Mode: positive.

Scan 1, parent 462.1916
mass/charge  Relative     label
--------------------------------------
462.191      100.0        precursor
177.033      34.6
333.147      12.0         C14H25N2O5S+
387.155      10.4
130.051      10.2         C5H8NO3+
230.122      8.2          C11H20NO2S+
231.043      7.7
131.047      7.1
199.074      5.9
289.177      5.9          C13H25N2O5+
233.059      5.8
334.158      5.8          C17H24N3O2S+
414.438      5.8
116.015      5.5          C4H6NOS+
179.048      5.5
145.063      5.3
176.993      5.1
170.026      5.0
155.107      4.9          C9H15O2+
376.089      4.8
460.279      4.7
265.169      4.4          C18H21N2+
422.196      4.4
156.979      4.3          C2H5O6S+
312.075      4.3
116.064      4.2
120.084      4.0          C5H14NS+
369.219      4.0
Annotation: Best ion formula, uncertain: C19H32N3O8S+. This scan alone may not settle the call. Estimated probability 0.62. Elutes at 279 s.

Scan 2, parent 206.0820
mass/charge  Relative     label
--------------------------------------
131.049      100.0        C9H7O+
162.089      15.4
160.071      12.4
126.055      10.9         C6H8NO2+
84.960       10.5
169.085      10.5
163.948      9.4
192.058      9.4
107.046      9.0
134.058      9.0
180.105      7.5
191.089      7.5
103.056      6.7
135.092      6.0
132.048      5.2
Annotation: [M+H]+ of C11H11NO3; best candidate, uncertain: N-Cinnamoylglycine, O=C(O)CNC(=O)C=Cc1ccccc1. Estimated probability 0.52. Elutes at 260 s.
Chance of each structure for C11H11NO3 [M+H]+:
- N-Cinnamoylglycine, O=C(O)CNC(=O)C=Cc1ccccc1, p=0.52
- not listed, p=0.48

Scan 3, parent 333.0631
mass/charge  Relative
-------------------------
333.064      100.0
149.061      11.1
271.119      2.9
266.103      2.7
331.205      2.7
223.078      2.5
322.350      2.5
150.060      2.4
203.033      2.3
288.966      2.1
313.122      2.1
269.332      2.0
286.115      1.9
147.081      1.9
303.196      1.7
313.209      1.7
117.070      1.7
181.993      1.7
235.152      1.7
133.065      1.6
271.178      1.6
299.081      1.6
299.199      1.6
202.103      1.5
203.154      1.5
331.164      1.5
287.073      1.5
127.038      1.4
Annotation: The ion is C12H14N4NaO4S+. Another ion of the same compound would help confirm this. Elutes at 294 s.

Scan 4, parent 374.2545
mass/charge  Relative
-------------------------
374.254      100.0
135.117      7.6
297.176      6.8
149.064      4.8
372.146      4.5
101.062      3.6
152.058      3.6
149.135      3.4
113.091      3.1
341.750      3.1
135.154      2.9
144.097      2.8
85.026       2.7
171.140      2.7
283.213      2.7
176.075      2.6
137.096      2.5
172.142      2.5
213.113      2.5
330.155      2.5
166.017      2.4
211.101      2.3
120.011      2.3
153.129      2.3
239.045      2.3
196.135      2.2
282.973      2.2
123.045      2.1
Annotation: Best ion formula, uncertain: C19H36NO6+. This scan alone may not settle the call. Elutes at 294 s.

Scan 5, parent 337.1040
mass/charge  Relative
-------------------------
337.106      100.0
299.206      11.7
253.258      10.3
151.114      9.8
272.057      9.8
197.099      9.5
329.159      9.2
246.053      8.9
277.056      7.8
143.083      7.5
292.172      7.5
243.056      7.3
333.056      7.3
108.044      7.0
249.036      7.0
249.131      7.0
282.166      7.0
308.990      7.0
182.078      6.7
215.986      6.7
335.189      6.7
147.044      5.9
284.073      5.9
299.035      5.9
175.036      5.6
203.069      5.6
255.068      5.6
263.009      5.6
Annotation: Best ion formula, uncertain: C18H18NaO5+. This scan alone may not settle the call. Elutes at 297 s.

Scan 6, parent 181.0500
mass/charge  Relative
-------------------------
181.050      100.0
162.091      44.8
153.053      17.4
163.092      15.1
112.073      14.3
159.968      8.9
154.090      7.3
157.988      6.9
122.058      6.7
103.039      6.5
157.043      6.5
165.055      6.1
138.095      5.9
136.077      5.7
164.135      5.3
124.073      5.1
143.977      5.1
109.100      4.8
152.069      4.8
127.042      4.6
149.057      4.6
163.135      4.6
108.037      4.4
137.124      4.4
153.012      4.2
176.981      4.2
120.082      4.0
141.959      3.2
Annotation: Best ion formula, uncertain: C9H9O4+. This spectrum alone may not be enough to confirm it. Elutes at 250 s.

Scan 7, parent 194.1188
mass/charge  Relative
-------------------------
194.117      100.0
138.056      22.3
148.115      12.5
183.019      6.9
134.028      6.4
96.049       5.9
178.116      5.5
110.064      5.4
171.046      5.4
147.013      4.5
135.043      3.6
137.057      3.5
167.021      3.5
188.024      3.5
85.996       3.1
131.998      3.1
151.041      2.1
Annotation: Best ion formula, uncertain: C11H16NO2+. This scan alone may not settle the call. Elutes at 293 s.

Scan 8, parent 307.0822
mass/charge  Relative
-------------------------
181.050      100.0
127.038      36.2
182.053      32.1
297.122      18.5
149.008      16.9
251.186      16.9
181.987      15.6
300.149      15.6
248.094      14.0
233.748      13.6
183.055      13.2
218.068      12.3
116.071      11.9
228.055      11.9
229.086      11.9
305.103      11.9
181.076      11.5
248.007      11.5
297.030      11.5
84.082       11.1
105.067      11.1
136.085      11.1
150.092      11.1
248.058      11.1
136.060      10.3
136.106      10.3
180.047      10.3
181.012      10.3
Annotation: Fragments with one fitting formula: 116.071 C5H10NO2+, 84.082 C5H10N+. Elutes at 252 s.

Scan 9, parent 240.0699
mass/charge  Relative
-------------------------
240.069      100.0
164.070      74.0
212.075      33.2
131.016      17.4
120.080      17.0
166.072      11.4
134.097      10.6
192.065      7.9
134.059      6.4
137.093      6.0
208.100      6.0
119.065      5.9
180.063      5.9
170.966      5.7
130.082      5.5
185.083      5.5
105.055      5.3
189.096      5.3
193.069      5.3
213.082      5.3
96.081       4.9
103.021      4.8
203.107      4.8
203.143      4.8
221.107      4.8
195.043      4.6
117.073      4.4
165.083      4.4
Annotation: Mass differences fit CO to 212.075. Fragments with one fitting formula: 134.097 C9H12N+, 96.081 C6H10N+. Candidate ion formulas, none certain: C11H14NO3S+, score 0.43. Elutes at 254 s.

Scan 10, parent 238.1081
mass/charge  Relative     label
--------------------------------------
192.102      100.0        C11H14NO2+
120.081      71.9         C8H10N+
238.108      41.8         precursor
166.087      24.5         C9H12NO2+
193.106      8.5
220.096      6.9          C12H14NO3+
121.084      5.7
167.089      3.3
Annotation: [M+H]+ of C12H15NO4; best candidate, uncertain: N-lactoyl-phenylalanine, CC(O)C(=O)NC(Cc1ccccc1)C(=O)O. Likely class: Carboxylic acids and derivatives. Estimated probability 0.61. Elutes at 249 s.
Chance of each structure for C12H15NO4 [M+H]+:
- N-lactoyl-phenylalanine, CC(O)C(=O)NC(Cc1ccccc1)C(=O)O, p=0.61
- 3-hydroxypropionyl phenylalanine, O=C(CCO)NC(Cc1ccccc1)C(=O)O, p=0.07
- not listed, p=0.32

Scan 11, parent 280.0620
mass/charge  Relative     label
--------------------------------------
280.062      100.0        precursor
262.050      43.3         C11H13NNaO3S+
263.049      17.4
164.065      7.3
247.127      7.1
131.020      6.8
154.088      6.8
252.083      6.2
207.113      5.7
210.922      5.7
131.087      5.3          C10H11+
174.036      5.3
219.095      5.3
161.981      5.1
262.122      4.9
165.087      4.6
134.061      4.4          C8H8NO+
163.978      4.4          C5H3NNaO2S+
189.042      4.4
209.131      4.4
120.076      4.2
149.016      4.2
150.024      4.2
233.134      4.2
149.061      4.0          C9H9O2+
163.146      4.0
220.138      4.0
278.109      4.0
Annotation: Best ion formula, uncertain: C11H15NNaO4S+. Another ion of the same compound would help confirm this. Estimated probability 0.73. Elutes at 253 s.

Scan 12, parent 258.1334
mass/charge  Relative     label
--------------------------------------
258.133      100.0        precursor
212.129      99.8         C11H18NO3+
240.121      13.5
149.017      12.3
213.100      11.5
237.032      11.4
125.046      11.0         C3H9O5+
143.056      8.7
98.060       8.3          C5H8NO+
152.105      7.5
166.123      7.3          C10H16NO+
198.118      6.8
199.135      6.4
110.056      6.2
126.053      6.0
86.083       5.9
227.037      5.7
120.081      5.5          C8H10N+
186.090      5.5
219.943      5.2
202.072      5.0          C8H12NO5+
243.099      5.0
85.028       4.8          C4H5O2+
121.077      4.6
167.099      4.6
173.007      4.6
185.085      4.6
182.081      4.4          C9H12NO3+
Annotation: Ion C12H20NO5+, likely [M+H]+ of C12H19NO5; structure open. Estimated probability 0.75. Elutes at 248 s.

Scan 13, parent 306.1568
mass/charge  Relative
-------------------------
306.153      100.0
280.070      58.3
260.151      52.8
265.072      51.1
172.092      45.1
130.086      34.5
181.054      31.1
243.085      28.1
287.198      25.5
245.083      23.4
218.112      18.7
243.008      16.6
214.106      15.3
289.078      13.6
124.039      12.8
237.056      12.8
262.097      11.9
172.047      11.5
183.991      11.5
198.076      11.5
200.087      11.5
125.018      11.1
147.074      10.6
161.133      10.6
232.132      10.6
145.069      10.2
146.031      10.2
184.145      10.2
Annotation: Mass differences fit CH2O2 to 260.151. Fragments with one fitting formula: 161.133 C12H17+. Elutes at 268 s.

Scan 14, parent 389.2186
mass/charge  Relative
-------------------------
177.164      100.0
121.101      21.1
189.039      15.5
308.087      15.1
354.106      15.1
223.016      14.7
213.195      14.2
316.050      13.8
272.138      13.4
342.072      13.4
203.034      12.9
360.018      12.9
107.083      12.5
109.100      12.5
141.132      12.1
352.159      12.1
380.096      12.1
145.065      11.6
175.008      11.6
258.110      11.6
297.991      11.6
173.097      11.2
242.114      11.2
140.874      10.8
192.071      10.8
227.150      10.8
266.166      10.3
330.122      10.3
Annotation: Best ion formula, uncertain: C19H33O8+. Elutes at 266 s.

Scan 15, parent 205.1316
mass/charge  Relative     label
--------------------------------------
205.131      100.0        precursor
178.121      12.5         C9H17NNaO+
123.079      7.2          C6H12NaO+
179.126      5.8
Annotation: Ion C10H18N2NaO+, likely [M+Na]+ of C10H18N2O; structure open. Another ion of the same compound would help confirm this. Estimated probability 0.89. Elutes at 280 s.

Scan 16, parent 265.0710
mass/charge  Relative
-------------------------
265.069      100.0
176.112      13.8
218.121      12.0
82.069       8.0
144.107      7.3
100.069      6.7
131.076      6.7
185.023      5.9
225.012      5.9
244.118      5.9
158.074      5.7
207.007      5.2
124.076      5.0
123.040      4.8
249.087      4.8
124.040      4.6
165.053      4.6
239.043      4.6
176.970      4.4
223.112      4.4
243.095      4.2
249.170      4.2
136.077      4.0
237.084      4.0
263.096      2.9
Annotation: The ion is C12H10N4NaO2+. Another ion of the same compound would help confirm this. Elutes at 268 s.

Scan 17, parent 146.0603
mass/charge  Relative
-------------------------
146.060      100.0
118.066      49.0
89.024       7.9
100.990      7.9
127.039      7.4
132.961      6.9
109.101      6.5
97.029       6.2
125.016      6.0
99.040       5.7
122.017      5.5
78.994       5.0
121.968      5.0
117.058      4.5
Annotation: The ion is C9H8NO+. Elutes at 254 s.

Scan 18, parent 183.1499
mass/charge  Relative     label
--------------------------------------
156.139      100.0        C9H18NO+
183.151      63.0         precursor
164.070      15.9
95.055       9.9
164.991      9.1
146.974      8.3
155.034      8.3
84.081       8.1          C5H10N+
156.037      8.1
156.111      7.8
146.060      7.6
97.964       7.0
122.907      7.0
173.070      7.0
85.065       6.2          C5H9O+
150.013      6.2
107.007      6.0
159.948      5.2
123.118      4.9          C9H15+
159.969      4.4
131.003      4.2
147.065      4.2
Annotation: Ion C10H19N2O+, likely [M+H]+ of C10H18N2O; structure open. This scan alone may not settle the call. Estimated probability 0.90. Elutes at 281 s.

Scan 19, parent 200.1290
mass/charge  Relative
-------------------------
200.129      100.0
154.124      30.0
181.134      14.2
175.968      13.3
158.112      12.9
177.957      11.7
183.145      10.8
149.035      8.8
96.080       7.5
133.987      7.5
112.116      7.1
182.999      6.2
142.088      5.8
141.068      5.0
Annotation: Best ion formula, uncertain: C10H18NO3+. Elutes at 279 s.

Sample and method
Species: Mus musculus
Instrument: Bruker impact HD (Q-TOF)
Study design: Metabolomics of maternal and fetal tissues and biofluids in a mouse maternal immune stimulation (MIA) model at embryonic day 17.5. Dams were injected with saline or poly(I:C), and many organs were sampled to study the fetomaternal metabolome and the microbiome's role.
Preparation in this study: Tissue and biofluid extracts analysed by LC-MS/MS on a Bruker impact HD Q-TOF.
Sample: material: maternal liver; time: embryonic day 17.5; treatment: poly(I:C) (maternal immune stimulation)
Study: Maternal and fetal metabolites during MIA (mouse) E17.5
Keywords: Microbiome, pregnancy, fetomaternal
MassIVE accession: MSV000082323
